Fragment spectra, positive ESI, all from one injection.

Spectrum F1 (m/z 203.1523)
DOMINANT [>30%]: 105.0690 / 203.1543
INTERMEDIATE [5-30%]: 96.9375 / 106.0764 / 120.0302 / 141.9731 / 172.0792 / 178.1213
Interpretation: Tentative composition C13H19N2+. This scan alone may not settle the call. Retention time: 3.4 min.

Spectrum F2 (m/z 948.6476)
DOMINANT [>30%]: 488.2969
INTERMEDIATE [5-30%]: 175.1056 / 221.1302 / 250.1785 / 412.2864 / 413.3323 / 414.2884 / 430.2925 / 431.3031 / 432.3010 [C28H38N3O+] / 448.3044 / 449.3152 / 466.3197 / 467.3183 / 483.3410 / 489.3087 / 504.2570 / 898.9183 / 931.6263 [C52H87N2O12+ (loss of NH3)] / 932.6324 / 933.6300 / 948.6546 [C52H90N3O12+ precursor]
MINOR [<5%]: 337.2584 [C17H37O6+] / 413.2872 / 484.3352 / 718.9555
Interpretation: Tentative composition C52H90N3O12+. This ion alone may not settle the call. Estimated probability 0.78. Retention time: 4.1 min.

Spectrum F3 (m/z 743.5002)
DOMINANT [>30%]: 240.1966 [C14H26NO2+] / 268.1898 / 269.1942 / 381.2741
INTERMEDIATE [5-30%]: 78.9863 / 109.0996 [C8H13+] / 155.1082 [C9H15O2+] / 190.0936 [C5H12N5O3+] / 209.9450 / 238.1819 [C14H24NO2+] / 241.1950 [C18H25+] / 264.1646 [C9H22N5O4+] / 265.1460 / 270.1971 / 380.2190 / 382.2784 / 383.3008 / 421.2520 / 437.1960 / 546.1842 / 563.1774 / 565.3952 / 566.3909 / 567.4039 / 726.4778 [C40H64N5O7+ (loss of NH3)] / 727.4894 / 728.4998 / 741.4153
Interpretation: Tentative composition C40H67N6O7+. Estimated probability 0.63. Retention time: 4.4 min.
Candidates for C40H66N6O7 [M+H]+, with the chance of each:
- Almiramide A, CC(=O)CCCCC(C)C(=O)N(C)C(C(=O)N(C)C(C(=O)NC(C(=O)N(C)C(C)C(=O)N(C)C(Cc1ccccc1)C(N)=O)C(C)C)C(C)C)C(C)C: 26%
- something else: 74%

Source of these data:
Source: Cyanobacteria
MS platform: maXis
Preparation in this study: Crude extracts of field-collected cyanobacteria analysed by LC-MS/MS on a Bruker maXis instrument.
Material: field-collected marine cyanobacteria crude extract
Method: maXis LC-MS/MS
Study: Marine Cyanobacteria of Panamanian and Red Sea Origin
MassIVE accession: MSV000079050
